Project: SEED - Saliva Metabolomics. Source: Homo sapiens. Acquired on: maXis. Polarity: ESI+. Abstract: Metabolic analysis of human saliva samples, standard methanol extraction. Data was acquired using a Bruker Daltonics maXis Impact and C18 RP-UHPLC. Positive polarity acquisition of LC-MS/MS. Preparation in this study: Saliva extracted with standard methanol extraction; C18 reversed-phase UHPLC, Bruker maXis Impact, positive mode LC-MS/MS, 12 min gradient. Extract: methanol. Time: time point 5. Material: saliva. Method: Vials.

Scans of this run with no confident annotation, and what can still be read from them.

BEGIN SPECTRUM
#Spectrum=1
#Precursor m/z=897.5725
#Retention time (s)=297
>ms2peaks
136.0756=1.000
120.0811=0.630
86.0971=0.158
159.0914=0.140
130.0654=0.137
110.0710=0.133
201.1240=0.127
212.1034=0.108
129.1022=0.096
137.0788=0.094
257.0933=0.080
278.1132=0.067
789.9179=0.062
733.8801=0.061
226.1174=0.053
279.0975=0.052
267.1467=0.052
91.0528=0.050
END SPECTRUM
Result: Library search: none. No formula scored well. Fragments with one fitting formula: 130.0654 C9H8N+, 120.0811 C8H10N+, 86.0971 C5H12N+. Often a marker: 120.0811 (phenylalanine immonium), 86.0971 (leucine or isoleucine immonium); isomers are possible.

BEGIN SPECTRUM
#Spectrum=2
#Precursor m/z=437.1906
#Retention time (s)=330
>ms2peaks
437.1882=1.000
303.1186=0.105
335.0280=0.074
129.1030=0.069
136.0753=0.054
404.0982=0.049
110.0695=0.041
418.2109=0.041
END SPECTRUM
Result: Ion formula probably C23H23F2N6O+.
Assigned peaks: 136.0753 C8H10NO+; 437.1882 C23H23F2N6O+ (precursor)

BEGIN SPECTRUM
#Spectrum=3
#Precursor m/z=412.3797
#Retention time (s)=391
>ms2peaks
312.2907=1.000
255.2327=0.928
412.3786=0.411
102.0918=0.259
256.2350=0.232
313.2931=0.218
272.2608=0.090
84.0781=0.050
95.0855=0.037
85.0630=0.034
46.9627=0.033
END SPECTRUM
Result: C25H50NO3+; most likely C25H49NO3 as [M+H]+. No structure assigned.
Structure candidates for C25H49NO3 [M+H]+, most likely first: CCCCCCCCCCCCCC(=O)OCCN1C(C)(C)CC(O)CC1(C)C (in silico), p=0.18; other, p=0.82
Assigned peaks: 102.0918 C5H12NO+; 255.2327 C16H31O2+ (C9H19NO lost); 272.2608 C16H34NO2+ (C9H16O lost); 312.2907 C19H38NO2+ (C6H12O lost); 412.3786 C25H50NO3+ (precursor)

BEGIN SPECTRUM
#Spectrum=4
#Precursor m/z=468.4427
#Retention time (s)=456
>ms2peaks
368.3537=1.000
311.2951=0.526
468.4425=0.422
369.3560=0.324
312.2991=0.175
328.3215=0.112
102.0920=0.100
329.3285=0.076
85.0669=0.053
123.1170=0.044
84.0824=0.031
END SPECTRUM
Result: Tentatively CCCCCCCCCCCCCCCCCC(=O)OCCN1C(C)(C)CC(O)CC1(C)C or a related isomer (C29H57NO3, [M+H]+). Class: Fatty Acyls.
Structure candidates for C29H57NO3 [M+H]+, most likely first: CCCCCCCCCCCCCCCCCC(=O)OCCN1C(C)(C)CC(O)CC1(C)C, p=0.63; other, p=0.37
Assigned peaks: 102.0920 C5H12NO+; 123.1170 C9H15+; 311.2951 C20H39O2+ (C9H19NO lost); 328.3215 C20H42NO2+ (C9H16O lost); 368.3537 C23H46NO2+ (C6H12O lost); 468.4425 C29H58NO3+ (precursor)

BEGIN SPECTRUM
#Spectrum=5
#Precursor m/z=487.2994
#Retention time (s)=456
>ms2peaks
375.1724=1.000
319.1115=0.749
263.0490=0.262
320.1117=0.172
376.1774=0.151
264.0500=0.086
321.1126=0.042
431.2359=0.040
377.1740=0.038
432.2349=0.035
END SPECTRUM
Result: Tentatively CC(C)(C)c1cc2c(c(C(C)(C)C)c1)OP(=O)(O)Oc1c(cc(C(C)(C)C)cc1C(C)(C)C)C2 (C29H43O4P, [M+H]+). Class: Organic phosphoric acids and derivatives.
Structure candidates for C29H43O4P [M+H]+, most likely first: CC(C)(C)c1cc2c(c(C(C)(C)C)c1)OP(=O)(O)Oc1c(cc(C(C)(C)C)cc1C(C)(C)C)C2, p=0.58; other, p=0.42
Assigned peaks: 319.1115 C17H20O4P+ (C12H24 lost); 375.1724 C21H28O4P+ (C8H16 lost)

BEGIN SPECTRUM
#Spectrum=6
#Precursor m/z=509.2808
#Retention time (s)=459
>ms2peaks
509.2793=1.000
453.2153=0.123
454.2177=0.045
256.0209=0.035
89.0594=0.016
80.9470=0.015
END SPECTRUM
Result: Tentatively CC(C)(C)c1cc2c(c(C(C)(C)C)c1)OP(=O)(O)Oc1c(cc(C(C)(C)C)cc1C(C)(C)C)C2 (C29H43O4P, [M+Na]+). This ion alone may not settle the call.
Assigned peaks: 453.2153 C25H35NaO4P+ (C4H8 lost); 509.2793 C29H43NaO4P+ (precursor)

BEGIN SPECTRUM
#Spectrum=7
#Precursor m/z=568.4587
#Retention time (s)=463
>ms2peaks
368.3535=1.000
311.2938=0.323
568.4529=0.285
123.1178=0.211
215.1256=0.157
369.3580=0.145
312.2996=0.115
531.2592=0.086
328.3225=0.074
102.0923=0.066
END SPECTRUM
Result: C33H62NO6+; most likely C33H61NO6 as [M+H]+. No structure assigned.
Structure candidates for C33H61NO6 [M+H]+, most likely first: CCCCCCCCCCCCCCCCCC(=O)OCCN1C(C)(C)CC(OC(=O)CCC(=O)O)CC1(C)C (in silico), p=0.21; other, p=0.79
Assigned peaks: 102.0923 C5H12NO+; 123.1178 C9H15+; 311.2938 C20H39O2+; 328.3225 C20H42NO2+; 368.3535 C23H46NO2+; 568.4529 C33H62NO6+ (precursor)

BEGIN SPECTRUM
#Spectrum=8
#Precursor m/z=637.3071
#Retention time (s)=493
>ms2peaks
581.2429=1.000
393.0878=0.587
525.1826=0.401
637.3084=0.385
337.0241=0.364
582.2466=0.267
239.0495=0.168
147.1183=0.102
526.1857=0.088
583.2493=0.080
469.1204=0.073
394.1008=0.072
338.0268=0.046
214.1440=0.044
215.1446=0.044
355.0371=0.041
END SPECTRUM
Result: Ion formula probably C33H51O8P2+.
Structure candidates for C33H50O8P2 [M+H]+, most likely first: CC(C)(C)c1ccc(OP2(=O)OCC3(CO2)COP(=O)(Oc2ccc(C(C)(C)C)cc2C(C)(C)C)OC3)c(C(C)(C)C)c1, p=0.47; other, p=0.53
Assigned peaks: 147.1183 C11H15+; 215.1446 C15H19O+; 337.0241 C11H15O8P2+; 393.0878 C15H23O8P2+; 469.1204 C21H27O8P2+ (C12H24 lost); 525.1826 C25H35O8P2+ (C8H16 lost); 581.2429 C29H43O8P2+ (C4H8 lost); 637.3084 C33H51O8P2+ (precursor)

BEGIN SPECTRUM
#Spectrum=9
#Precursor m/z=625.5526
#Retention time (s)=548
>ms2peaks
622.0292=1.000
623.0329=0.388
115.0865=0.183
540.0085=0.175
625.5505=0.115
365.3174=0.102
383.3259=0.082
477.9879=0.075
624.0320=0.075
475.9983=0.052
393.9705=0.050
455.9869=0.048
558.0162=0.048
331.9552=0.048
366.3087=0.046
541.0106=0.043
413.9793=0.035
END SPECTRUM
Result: Composition C37H73N2O5+; not identified further. Some main peaks are unassigned, so the spectrum may be mixed.

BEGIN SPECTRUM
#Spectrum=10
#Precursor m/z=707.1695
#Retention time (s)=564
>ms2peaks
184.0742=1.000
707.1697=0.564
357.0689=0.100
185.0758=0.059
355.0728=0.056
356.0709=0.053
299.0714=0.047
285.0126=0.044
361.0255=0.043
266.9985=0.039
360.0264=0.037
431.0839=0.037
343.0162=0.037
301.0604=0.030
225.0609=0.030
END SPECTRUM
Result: Likely siloxane background ion. This scan alone may not settle the call.

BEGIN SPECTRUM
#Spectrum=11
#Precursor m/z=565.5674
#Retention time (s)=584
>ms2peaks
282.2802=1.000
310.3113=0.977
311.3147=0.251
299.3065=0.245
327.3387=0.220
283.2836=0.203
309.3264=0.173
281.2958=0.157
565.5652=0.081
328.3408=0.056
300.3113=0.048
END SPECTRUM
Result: [M+H]+ of C36H72N2O2; probably N-[2-(hexadecanoylamino)ethyl]octadecanamide, CCCCCCCCCCCCCCCCCC(=O)NCCNC(=O)CCCCCCCCCCCCCCC or a near isomer. Class: Fatty Acyls.
Structure candidates for C36H72N2O2 [M+H]+, most likely first: N-[2-(hexadecanoylamino)ethyl]octadecanamide, CCCCCCCCCCCCCCCCCC(=O)NCCNC(=O)CCCCCCCCCCCCCCC, p=0.73; other, p=0.27
Assigned peaks: 281.2958 C18H37N2+; 282.2802 C18H36NO+; 299.3065 C18H39N2O+; 309.3264 C20H41N2+; 310.3113 C20H40NO+; 327.3387 C20H43N2O+; 565.5652 C36H73N2O2+ (precursor)

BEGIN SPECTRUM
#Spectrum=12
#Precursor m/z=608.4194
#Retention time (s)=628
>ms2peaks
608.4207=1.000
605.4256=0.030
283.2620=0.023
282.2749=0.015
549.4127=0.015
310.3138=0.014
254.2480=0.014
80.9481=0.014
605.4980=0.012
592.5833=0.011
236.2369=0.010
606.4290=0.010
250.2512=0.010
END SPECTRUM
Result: Ion formula probably C36H60NNaO3P+. This ion alone may not settle the call.

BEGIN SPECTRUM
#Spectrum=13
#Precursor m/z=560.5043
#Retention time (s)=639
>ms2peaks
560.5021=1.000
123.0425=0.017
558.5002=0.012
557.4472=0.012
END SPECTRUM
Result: Composition C34H67NNaO3+; not identified further. This ion alone may not settle the call.

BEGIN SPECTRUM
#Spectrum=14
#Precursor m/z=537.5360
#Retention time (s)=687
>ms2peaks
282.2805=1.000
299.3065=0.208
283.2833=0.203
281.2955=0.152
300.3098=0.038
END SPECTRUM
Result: Tentatively N-[2-(hexadecanoylamino)ethyl]hexadecanamide, CCCCCCCCCCCCCCCC(=O)NCCNC(=O)CCCCCCCCCCCCCCC or a related isomer (C34H68N2O2, [M+H]+). Class: Fatty Acyls.
Structure candidates for C34H68N2O2 [M+H]+, most likely first: N-[2-(hexadecanoylamino)ethyl]hexadecanamide, CCCCCCCCCCCCCCCC(=O)NCCNC(=O)CCCCCCCCCCCCCCC, p=0.68; other, p=0.32
Assigned peaks: 281.2955 C18H37N2+; 282.2805 C18H36NO+; 299.3065 C18H39N2O+

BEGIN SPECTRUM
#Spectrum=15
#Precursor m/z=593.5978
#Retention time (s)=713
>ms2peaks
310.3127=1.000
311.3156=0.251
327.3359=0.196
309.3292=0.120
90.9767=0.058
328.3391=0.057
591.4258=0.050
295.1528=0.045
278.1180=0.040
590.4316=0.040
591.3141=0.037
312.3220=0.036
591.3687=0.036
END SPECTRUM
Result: Ion formula probably C38H77N2O2+. The call may need more than this one scan.
Structure candidates for C38H76N2O2 [M+H]+, most likely first: CCCCCCCCCCCCCCCCCC(=O)NCCNC(=O)CCCCCCCCCCCCCCCCC, p=0.41; other, p=0.59
Assigned peaks: 309.3292 C20H41N2+; 310.3127 C20H40NO+; 327.3359 C20H43N2O+

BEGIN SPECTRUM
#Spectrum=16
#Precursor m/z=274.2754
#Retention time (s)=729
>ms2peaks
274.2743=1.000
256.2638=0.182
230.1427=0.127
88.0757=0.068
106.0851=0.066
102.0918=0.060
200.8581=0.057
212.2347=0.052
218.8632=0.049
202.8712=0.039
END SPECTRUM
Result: C16H36NO2+; most likely C16H35NO2 as [M+H]+. No structure assigned.

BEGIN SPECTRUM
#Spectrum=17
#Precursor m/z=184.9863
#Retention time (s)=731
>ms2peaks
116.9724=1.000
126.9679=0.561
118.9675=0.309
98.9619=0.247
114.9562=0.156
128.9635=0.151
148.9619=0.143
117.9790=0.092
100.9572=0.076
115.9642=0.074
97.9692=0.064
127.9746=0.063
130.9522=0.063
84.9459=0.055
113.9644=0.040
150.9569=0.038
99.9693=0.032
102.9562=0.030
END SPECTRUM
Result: Likely inorganic or metal-containing ion.

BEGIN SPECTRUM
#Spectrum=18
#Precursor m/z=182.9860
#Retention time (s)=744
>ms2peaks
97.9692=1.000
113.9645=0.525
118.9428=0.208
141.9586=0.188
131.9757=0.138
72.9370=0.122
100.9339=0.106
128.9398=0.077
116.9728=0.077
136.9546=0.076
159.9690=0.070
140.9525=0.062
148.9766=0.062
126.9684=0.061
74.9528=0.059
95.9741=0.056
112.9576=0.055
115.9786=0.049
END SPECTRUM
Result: Likely inorganic or metal-containing ion.
